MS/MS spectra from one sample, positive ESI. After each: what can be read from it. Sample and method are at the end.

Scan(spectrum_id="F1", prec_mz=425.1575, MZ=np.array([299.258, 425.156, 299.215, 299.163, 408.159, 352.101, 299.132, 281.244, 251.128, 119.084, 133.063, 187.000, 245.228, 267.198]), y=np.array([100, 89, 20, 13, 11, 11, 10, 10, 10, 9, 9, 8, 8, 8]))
Tentative composition C22H26NaO7+. Some main peaks are unassigned, so the spectrum may be mixed. Observed at 1.0 min.

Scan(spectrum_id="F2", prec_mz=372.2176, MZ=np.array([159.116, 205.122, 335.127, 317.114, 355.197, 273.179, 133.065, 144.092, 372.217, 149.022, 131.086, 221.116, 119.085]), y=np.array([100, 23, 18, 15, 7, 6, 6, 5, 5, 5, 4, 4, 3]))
Ion C22H30NO4+, likely [M+NH4]+ of C22H26O4; structure open. A better scan would help confirm this. (p = 0.90). Observed at 1.5 min.
Assigned peaks: m/z 133.065 C9H9O+; m/z 159.116 C12H15+; m/z 205.122 C13H17O2+; m/z 372.217 precursor

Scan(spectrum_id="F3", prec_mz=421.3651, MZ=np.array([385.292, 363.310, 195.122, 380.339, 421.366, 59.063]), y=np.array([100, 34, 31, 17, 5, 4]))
Tentative composition C22H49N2O5+. Another ion of the same compound would help confirm this. Some main peaks are unassigned, so the spectrum may be mixed. Observed at 1.8 min.

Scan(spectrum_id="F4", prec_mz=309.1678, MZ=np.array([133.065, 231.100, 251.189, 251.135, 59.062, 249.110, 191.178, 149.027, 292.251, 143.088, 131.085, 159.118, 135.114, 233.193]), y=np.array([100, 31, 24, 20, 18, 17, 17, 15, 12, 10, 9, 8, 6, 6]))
Small ions: 159.118 C12H15+, 131.085 C10H11+. Formula: undetermined. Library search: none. Observed at 1.2 min.

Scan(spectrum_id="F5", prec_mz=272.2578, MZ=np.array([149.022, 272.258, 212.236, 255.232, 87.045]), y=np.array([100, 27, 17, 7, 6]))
Ion C16H34NO2+, likely [M+H]+ of C16H33NO2; structure open. Some main peaks are unassigned, so the spectrum may be mixed. Observed at 1.2 min.

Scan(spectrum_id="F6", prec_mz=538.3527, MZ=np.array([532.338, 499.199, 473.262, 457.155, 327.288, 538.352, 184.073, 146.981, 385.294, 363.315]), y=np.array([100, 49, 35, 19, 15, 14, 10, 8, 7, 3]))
Tentative composition C26H53NO8P+. A better scan would help confirm this. Some main peaks are unassigned, so the spectrum may be mixed. Observed at 1.8 min.

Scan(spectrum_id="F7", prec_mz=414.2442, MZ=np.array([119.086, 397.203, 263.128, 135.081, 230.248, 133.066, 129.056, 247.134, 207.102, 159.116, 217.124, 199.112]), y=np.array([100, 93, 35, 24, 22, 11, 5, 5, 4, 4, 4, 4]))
Small ions: 135.081 C9H11O+, 119.086 C9H11+. Formula: undetermined. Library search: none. Observed at 0.9 min.

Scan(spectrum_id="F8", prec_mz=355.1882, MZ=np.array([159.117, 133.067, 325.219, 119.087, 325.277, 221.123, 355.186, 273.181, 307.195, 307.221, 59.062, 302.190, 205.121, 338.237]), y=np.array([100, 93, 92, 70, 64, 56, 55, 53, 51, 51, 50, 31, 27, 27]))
Tentative composition C20H28NaO4+. Some main peaks are unassigned, so the spectrum may be mixed. Observed at 1.4 min.

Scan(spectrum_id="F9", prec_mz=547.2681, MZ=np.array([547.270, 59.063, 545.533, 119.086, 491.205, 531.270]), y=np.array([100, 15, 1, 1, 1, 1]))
Tentative composition C25H45N2O7P2+. Another ion of the same compound would help confirm this. Observed at 2.0 min.

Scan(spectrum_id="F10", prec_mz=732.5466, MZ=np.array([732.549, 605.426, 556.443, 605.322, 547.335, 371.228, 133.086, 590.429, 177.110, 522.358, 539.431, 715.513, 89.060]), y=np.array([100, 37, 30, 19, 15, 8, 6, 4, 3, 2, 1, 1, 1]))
Tentative composition C36H78NO13+. A better scan would help confirm this. Observed at 1.5 min.

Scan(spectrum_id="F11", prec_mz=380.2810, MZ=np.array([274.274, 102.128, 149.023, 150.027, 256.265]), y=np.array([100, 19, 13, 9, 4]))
Tentative composition C22H38NO4+. A better scan would help confirm this. Observed at 1.2 min.

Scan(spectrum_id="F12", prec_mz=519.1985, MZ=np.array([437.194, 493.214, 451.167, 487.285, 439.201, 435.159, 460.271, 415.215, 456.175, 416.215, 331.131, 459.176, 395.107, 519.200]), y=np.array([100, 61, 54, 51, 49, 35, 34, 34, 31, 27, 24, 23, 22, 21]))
Neutral losses: C2H4O2 to 459.176. Formula: undetermined. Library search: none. Observed at 0.9 min.

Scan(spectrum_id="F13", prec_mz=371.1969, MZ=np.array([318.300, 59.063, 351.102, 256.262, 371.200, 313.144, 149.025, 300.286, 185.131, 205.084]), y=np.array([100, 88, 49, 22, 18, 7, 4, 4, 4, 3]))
Tentative composition C21H27N2O4+. Another ion of the same compound would help confirm this. Some main peaks are unassigned, so the spectrum may be mixed. Observed at 1.1 min.

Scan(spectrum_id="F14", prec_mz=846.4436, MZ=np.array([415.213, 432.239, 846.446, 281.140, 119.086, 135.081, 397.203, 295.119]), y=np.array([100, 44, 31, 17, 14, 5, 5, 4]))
Small ions: 135.081 C9H11O+, 119.086 C9H11+. Formula: undetermined. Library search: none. Observed at 0.8 min.

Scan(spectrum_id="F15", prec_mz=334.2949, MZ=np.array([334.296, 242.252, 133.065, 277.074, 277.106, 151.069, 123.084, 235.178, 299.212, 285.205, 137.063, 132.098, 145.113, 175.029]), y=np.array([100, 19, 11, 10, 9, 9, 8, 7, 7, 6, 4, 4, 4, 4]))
Tentative composition C18H40NO4+. A better scan would help confirm this. Observed at 0.8 min.

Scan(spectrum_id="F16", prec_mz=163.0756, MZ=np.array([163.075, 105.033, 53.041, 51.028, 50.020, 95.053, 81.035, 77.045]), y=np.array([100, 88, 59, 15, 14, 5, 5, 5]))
Ion formula C10H11O2+; adduct and structure open. A better scan would help confirm this. Observed at 0.9 min.

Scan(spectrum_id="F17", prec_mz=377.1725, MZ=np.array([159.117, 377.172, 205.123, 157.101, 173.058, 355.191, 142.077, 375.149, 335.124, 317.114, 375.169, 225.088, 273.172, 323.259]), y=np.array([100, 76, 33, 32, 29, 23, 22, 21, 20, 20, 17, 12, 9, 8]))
Neutral losses: C3H6 to 335.124. Small ions: 159.117 C12H15+, 157.101 C12H13+. Tentative formulas, best first: C17H30O7P+ (score 0.27, explains 58%). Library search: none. Observed at 1.5 min.

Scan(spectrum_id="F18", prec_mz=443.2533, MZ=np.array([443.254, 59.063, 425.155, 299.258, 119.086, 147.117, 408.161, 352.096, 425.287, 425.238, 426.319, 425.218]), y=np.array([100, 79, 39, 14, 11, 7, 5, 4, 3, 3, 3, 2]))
Small ions: 147.117 C11H15+, 119.086 C9H11+. Formula: undetermined. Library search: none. Observed at 1.0 min.

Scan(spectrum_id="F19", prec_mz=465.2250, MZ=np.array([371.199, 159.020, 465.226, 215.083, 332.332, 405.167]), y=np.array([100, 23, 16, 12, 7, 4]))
Tentative composition C28H33O6+. May be an in-source fragment. (p = 0.67). Observed at 1.3 min.
Assigned peaks: m/z 371.199 C26H27O2+; m/z 405.167 C25H25O5+; m/z 465.226 precursor

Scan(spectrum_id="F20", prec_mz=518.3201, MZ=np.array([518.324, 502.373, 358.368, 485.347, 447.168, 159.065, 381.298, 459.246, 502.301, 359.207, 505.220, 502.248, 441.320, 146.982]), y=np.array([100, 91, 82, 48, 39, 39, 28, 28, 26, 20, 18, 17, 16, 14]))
Tentative composition C24H50NNaO7P+. A better scan would help confirm this. Observed at 1.4 min.

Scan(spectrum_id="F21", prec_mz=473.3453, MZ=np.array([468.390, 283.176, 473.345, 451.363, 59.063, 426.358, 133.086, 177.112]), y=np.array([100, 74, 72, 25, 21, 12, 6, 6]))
Tentative composition C24H50NaO7+. Observed at 1.6 min.

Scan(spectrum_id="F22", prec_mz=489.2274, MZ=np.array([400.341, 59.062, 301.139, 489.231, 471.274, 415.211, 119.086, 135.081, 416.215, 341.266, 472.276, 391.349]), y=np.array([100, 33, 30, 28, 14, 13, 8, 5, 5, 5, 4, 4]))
Small ions: 135.081 C9H11O+, 119.086 C9H11+. Formula: undetermined. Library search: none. Observed at 1.4 min.

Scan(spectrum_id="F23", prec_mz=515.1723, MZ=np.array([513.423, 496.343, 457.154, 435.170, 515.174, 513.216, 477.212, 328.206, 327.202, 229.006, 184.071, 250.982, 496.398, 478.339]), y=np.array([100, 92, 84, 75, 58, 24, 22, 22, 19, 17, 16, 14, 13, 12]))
Tentative composition C22H38KO7P2+. Another ion of the same compound would help confirm this. Some main peaks are unassigned, so the spectrum may be mixed. Observed at 1.7 min.

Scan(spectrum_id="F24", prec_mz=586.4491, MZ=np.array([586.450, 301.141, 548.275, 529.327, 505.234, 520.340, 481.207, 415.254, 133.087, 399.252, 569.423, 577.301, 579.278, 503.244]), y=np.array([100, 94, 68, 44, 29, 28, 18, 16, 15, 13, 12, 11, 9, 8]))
Tentative composition C29H64NO10+. A better scan would help confirm this. Observed at 1.2 min.

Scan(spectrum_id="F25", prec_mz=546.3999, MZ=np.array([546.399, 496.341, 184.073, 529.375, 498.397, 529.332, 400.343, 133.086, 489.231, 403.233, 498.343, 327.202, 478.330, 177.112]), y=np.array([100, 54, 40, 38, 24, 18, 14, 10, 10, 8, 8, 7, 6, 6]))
Neutral losses: NH3 to 529.375, CH4S to 498.397, C6H10O4 to 400.343. Formula: undetermined. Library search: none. Observed at 1.4 min.

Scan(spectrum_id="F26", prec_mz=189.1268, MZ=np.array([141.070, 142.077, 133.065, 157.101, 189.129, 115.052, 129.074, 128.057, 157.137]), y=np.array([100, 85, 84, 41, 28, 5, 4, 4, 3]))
Ion formula C13H17O+; adduct and structure open. A better scan would help confirm this. (p = 0.95). Observed at 1.5 min.
Assigned peaks: m/z 133.065 C9H9O+; m/z 141.070 C11H9+; m/z 142.077 C11H10+•; m/z 157.101 C12H13+; m/z 189.129 precursor
Candidates for C13H16O [M+H]+, with the chance of each: 0.10 1-(4-ethylphenyl)-3-methylbut-2-en-1-one, CCc1ccc(C(=O)C=C(C)C)cc1; 0.90 something else

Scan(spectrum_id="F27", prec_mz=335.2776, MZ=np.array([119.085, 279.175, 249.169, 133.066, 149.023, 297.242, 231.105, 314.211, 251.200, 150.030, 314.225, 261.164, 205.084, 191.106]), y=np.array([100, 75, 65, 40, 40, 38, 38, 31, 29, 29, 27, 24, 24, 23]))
Small ions: 119.085 C9H11+. Formula: undetermined. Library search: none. Observed at 1.3 min.

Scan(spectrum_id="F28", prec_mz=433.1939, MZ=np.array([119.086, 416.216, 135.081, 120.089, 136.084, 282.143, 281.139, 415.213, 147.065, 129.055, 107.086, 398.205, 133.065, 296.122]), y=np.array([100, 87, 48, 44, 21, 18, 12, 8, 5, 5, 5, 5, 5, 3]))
Small ions: 135.081 C9H11O+, 119.086 C9H11+. Formula: undetermined. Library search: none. Observed at 0.7 min.

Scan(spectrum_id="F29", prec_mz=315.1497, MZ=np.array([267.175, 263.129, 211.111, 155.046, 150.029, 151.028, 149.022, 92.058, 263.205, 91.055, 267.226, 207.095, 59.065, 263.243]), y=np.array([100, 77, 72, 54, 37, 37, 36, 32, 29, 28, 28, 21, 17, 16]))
Small ions: 91.055 C7H7+. Commonly read as 91.055 (benzyl or tropylium), though other structures fit. Formula: undetermined. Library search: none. Observed at 1.0 min.

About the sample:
Source: Mus musculus
Genotype: Abca1/Abcg1 double knockout, cone specific
Time: 1 year old
Material: retinal tissue
Title: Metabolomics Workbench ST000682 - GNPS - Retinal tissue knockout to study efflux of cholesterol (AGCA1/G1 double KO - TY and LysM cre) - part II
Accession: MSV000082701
